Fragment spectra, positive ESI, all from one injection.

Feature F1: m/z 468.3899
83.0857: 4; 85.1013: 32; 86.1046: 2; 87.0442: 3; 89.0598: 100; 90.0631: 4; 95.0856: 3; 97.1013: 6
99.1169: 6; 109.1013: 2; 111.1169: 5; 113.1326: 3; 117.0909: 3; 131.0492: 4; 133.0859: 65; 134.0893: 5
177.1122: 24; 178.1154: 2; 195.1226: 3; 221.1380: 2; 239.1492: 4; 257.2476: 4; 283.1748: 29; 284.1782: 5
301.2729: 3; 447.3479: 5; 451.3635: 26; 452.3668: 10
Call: Low-mass fragments fit 111.1169 C8H15+, 99.1169 C7H15+, 97.1013 C7H13+, 89.0598 C4H9O2+, 85.1013 C6H13+. Often a marker: 89.0598 (polyethylene glycol unit); isomers are possible. No formula scored well. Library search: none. Retention time: 636 s.

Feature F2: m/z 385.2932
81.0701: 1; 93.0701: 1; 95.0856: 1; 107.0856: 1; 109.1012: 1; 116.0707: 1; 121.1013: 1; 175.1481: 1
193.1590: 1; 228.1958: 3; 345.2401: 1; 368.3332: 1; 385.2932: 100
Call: Low-mass fragments fit 121.1013 C9H13+, 116.0707 C5H10NO2+, 109.1012 C8H13+, 107.0856 C8H11+, 95.0856 C7H11+, 93.0701 C7H9+, 81.0701 C6H9+. No formula scored well. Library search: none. Retention time: 637 s.

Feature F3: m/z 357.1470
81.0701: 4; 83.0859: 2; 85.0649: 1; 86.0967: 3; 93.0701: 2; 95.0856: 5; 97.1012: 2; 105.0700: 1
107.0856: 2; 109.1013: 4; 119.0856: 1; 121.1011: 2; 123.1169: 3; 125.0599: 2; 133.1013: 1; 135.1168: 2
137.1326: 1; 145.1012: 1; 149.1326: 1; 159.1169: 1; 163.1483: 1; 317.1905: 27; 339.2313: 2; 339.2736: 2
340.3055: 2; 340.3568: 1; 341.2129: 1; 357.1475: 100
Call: Low-mass fragments fit 135.1168 C10H15+, 123.1169 C9H15+, 121.1011 C9H13+, 119.0856 C9H11+, 109.1013 C8H13+, 107.0856 C8H11+, 97.1012 C7H13+, 95.0856 C7H11+, 93.0701 C7H9+, 86.0967 C5H12N+, 83.0859 C6H11+, 81.0701 C6H9+. No formula scored well. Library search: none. Retention time: 638 s.

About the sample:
Source given for the study: environmental samples
Instrument: Q Exactive
Study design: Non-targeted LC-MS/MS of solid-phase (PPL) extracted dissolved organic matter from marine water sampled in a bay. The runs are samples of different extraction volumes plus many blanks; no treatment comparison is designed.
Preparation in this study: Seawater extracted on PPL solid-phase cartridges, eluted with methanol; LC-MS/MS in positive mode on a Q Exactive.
Method: positive mode
Material: seawater dissolved organic matter
Extract: PPL solid-phase extraction
Study: Marine DOM Hawaii K-Bay Survey
Tags: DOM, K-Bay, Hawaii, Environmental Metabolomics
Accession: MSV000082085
